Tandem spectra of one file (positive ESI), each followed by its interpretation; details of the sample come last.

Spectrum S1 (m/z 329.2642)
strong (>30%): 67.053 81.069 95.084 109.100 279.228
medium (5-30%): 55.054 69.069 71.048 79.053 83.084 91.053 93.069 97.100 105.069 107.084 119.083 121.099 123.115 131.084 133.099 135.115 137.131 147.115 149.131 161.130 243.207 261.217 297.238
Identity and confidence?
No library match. Formula: undetermined. Precursor loses CH4O to 297.238. By mass alone: 55.054 C4H7+. Elutes at 8.0 min.

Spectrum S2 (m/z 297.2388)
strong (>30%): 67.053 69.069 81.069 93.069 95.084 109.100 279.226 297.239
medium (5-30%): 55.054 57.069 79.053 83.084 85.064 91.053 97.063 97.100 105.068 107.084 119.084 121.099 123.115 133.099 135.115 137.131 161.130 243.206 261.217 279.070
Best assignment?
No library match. Formula: undetermined. Precursor loses 2 H2O to 261.217. By mass alone: 57.069 C4H9+, 55.054 C4H7+. Elutes at 8.0 min.

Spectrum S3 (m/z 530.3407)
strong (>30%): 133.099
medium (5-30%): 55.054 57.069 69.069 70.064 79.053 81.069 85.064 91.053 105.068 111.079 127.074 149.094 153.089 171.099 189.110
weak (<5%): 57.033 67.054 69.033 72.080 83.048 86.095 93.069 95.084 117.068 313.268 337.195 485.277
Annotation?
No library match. Formula: undetermined. By mass alone: 57.069 C4H9+, 55.054 C4H7+. Elutes at 8.0 min.

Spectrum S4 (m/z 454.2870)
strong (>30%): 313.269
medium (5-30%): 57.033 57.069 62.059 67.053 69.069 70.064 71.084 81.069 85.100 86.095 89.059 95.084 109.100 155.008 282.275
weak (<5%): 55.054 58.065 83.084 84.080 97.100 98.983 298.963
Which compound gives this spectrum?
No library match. Formula: undetermined. By mass alone: 62.059 C2H8NO+, 57.069 C4H9+, 57.033 C3H5O+. Elutes at 8.0 min.

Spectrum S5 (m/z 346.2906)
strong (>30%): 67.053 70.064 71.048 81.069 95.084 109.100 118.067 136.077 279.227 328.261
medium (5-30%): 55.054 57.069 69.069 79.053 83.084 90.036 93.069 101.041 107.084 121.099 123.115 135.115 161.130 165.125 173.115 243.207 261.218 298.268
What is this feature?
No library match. Formula: undetermined. By mass alone: 57.069 C4H9+, 55.054 C4H7+. Elutes at 8.0 min.

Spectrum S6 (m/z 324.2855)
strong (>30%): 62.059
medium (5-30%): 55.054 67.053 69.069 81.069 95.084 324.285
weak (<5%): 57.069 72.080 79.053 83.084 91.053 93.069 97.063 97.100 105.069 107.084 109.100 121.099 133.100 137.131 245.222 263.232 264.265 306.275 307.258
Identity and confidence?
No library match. Formula: undetermined. By mass alone: 62.059 C2H8NO+, 55.054 C4H7+. Elutes at 8.0 min.

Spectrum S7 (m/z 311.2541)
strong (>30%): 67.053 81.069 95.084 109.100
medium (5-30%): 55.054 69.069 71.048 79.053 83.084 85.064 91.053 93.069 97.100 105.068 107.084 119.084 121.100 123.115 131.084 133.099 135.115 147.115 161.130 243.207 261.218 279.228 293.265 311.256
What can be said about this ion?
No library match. Formula: undetermined. Precursor loses CH4O to 279.228. By mass alone: 55.054 C4H7+. Elutes at 8.0 min.

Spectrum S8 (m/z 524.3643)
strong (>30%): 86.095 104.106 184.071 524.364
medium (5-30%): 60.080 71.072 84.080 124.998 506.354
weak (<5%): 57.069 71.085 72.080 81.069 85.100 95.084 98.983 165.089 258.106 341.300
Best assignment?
Tentative composition C26H53NO7P+. The selected precursor is its M+2 isotope peak. Elutes at 8.0 min.

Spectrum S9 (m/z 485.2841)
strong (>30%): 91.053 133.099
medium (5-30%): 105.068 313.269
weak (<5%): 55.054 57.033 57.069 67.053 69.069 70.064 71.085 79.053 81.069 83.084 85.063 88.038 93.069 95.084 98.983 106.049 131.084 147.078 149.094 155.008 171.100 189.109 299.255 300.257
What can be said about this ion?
Tentative composition C22H42N2NaO8+. This ion alone may not settle the call. Elutes at 8.0 min.
Peak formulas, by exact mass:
m/z 57.069 C4H9+

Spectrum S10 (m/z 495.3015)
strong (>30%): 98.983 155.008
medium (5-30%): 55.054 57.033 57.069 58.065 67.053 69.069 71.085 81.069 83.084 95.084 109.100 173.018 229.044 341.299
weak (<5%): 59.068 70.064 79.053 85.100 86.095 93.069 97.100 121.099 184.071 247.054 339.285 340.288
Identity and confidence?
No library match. Formula: undetermined. By mass alone: 58.065 C3H8N+, 57.069 C4H9+, 57.033 C3H5O+, 55.054 C4H7+. Elutes at 8.0 min.

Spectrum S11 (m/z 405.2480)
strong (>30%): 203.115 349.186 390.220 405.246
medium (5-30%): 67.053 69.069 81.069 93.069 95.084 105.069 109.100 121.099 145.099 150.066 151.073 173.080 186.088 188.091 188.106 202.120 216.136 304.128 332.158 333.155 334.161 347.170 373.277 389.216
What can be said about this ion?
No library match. Formula: undetermined. Precursor loses C4H8 to 349.186. Elutes at 8.0 min.

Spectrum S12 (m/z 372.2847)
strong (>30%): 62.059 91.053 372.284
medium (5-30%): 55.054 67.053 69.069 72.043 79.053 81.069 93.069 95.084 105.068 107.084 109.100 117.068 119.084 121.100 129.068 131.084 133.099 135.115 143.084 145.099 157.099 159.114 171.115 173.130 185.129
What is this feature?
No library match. Formula: undetermined. By mass alone: 62.059 C2H8NO+, 55.054 C4H7+. Elutes at 8.0 min.

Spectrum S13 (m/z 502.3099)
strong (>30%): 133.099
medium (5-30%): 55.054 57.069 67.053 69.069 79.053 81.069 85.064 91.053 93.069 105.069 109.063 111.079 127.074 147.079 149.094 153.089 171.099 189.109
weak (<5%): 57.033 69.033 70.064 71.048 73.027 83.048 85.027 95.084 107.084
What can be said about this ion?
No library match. Formula: undetermined. By mass alone: 57.069 C4H9+, 55.054 C4H7+. Elutes at 8.0 min.

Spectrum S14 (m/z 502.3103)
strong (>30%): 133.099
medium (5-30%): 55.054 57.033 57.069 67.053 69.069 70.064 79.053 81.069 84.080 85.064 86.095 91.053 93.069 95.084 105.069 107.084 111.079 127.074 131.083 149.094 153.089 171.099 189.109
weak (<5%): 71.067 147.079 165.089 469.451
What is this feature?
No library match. Formula: undetermined. By mass alone: 57.069 C4H9+, 57.033 C3H5O+, 55.054 C4H7+. Elutes at 8.0 min.

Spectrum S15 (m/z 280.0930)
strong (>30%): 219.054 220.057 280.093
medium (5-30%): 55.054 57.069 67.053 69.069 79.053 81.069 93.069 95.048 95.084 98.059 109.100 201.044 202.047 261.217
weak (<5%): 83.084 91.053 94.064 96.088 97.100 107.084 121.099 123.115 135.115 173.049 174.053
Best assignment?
Tentative composition C8H20NNaO6P+. The call may need more than this one scan. Elutes at 8.0 min.

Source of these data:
Species: Mus musculus
Mass spectrometer: Q Exactive
Sample: strain: C57BL/6J; material: feces; method: Q Exactive
Study: Hyperglycemic Gut Antibiotic Resilience
